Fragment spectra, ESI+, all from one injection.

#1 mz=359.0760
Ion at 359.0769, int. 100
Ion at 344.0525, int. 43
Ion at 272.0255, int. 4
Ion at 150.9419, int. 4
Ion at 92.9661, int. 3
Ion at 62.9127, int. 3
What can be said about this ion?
Tentative formulas, best first: C18H15O8+ (score 0.42, explains 47%). Eluted at 410 s.

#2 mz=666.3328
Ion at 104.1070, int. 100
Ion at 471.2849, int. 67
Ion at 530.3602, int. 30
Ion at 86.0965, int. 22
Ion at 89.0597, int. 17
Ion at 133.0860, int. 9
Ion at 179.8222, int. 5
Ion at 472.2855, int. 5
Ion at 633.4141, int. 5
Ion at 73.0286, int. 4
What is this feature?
Low-mass fragments fit 133.0860 C6H13O3+, 104.1070 C5H14NO+, 89.0597 C4H9O2+, 86.0965 C5H12N+. Possible markers: 104.1070 (choline), 89.0597 (polyethylene glycol unit), 86.0965 (leucine or isoleucine immonium). Eluted at 395 s.

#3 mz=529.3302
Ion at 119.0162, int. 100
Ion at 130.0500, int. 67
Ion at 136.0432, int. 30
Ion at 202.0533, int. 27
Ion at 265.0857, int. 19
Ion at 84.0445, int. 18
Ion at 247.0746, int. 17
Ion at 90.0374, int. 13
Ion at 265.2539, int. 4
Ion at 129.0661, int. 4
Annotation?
Tentative formulas, best first: C27H49N2O6S+ (score 0.81, explains 83%). Assuming C27H49N2O6S+: fragments: 202.0533 C8H12NO3S+, 136.0432 C4H10NO2S+, 130.0500 C5H8NO3+, 119.0162 C4H7O2S+, 90.0374 C3H8NS+, 84.0445 C4H6NO+. Eluted at 418 s.

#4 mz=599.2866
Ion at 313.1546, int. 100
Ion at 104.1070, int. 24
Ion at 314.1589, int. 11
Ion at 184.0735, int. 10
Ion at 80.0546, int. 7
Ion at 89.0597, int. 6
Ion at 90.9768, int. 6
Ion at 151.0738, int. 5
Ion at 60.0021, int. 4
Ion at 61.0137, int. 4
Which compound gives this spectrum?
Low-mass fragments fit 104.1070 C5H14NO+, 89.0597 C4H9O2+. Possible markers: 104.1070 (choline). Eluted at 400 s.

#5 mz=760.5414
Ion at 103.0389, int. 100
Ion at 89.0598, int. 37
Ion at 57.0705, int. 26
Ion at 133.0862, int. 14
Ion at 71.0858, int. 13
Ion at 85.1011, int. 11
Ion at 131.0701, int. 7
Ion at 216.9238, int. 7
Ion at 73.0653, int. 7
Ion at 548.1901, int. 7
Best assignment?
Tentatively CCCCCCCCCCCCCOCCOCCOCCOCCOCCOCCOCCOCCOCCOCCOCCOCC(=O)O or a related isomer (C37H74O14, [M+NH4]+). Likely class: Carboxylic acids and derivatives. Eluted at 433 s.
Candidates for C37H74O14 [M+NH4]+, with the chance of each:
- 0.56 CCCCCCCCCCCCCOCCOCCOCCOCCOCCOCCOCCOCCOCCOCCOCCOCC(=O)O
- 0.44 not listed
Peak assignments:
- m/z 57.0705 C4H9+
- m/z 71.0858 C5H11+
- m/z 73.0653 C4H9O+
- m/z 85.1011 C6H13+
- m/z 89.0598 C4H9O2+
- m/z 103.0389 C4H7O3+
- m/z 131.0701 C6H11O3+
- m/z 133.0862 C6H13O3+

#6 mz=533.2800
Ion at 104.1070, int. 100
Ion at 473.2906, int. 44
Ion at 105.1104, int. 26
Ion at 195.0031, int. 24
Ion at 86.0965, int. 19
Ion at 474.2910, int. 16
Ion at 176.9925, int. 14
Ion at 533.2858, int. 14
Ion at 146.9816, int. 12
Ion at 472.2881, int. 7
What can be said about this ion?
Low-mass fragments fit 104.1070 C5H14NO+, 86.0965 C5H12N+. Possible markers: 104.1070 (choline), 86.0965 (leucine or isoleucine immonium). Eluted at 394 s.

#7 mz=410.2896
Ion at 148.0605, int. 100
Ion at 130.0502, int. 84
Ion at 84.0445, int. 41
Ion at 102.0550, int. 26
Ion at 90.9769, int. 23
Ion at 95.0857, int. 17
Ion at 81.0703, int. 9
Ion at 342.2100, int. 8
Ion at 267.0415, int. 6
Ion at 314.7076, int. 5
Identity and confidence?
Ion C23H40NO5+, likely [M+H]+ of C23H39NO5; structure open. Likely class: Carboxylic acids and derivatives. Eluted at 403 s.
Peak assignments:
- m/z 81.0703 C6H9+
- m/z 84.0445 C4H6NO+
- m/z 95.0857 C7H11+
- m/z 102.0550 C4H8NO2+
- m/z 130.0502 C5H8NO3+
- m/z 148.0605 C5H10NO4+

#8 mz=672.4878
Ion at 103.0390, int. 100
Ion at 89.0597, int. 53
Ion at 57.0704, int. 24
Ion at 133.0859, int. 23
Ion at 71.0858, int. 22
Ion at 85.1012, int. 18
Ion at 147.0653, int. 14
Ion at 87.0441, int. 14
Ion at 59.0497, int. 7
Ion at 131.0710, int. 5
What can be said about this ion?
Tentatively CCCCCCCCCCCCCOCCOCCOCCOCCOCCOCCOCCOCCOCCOCC(=O)O or a related isomer (C33H66O12, [M+NH4]+). Likely class: Carboxylic acids and derivatives. Eluted at 435 s.
Candidates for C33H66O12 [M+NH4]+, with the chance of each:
- 0.53 CCCCCCCCCCCCCOCCOCCOCCOCCOCCOCCOCCOCCOCCOCC(=O)O
- 0.47 not listed
Peak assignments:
- m/z 57.0704 C4H9+
- m/z 59.0497 C3H7O+
- m/z 71.0858 C5H11+
- m/z 85.1012 C6H13+
- m/z 87.0441 C4H7O2+
- m/z 89.0597 C4H9O2+
- m/z 103.0390 C4H7O3+
- m/z 131.0710 C6H11O3+
- m/z 133.0859 C6H13O3+
- m/z 147.0653 C6H11O4+

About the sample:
Organism or sample type: Homo sapiens
Mass spectrometer: Q Exactive
Preparation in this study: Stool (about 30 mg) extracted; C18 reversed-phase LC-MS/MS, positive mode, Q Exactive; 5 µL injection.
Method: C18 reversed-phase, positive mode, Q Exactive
Material: feces
Clinical group: inflammatory bowel disease
Data set: SEED - Hyperbaric
Tags: stool
Repository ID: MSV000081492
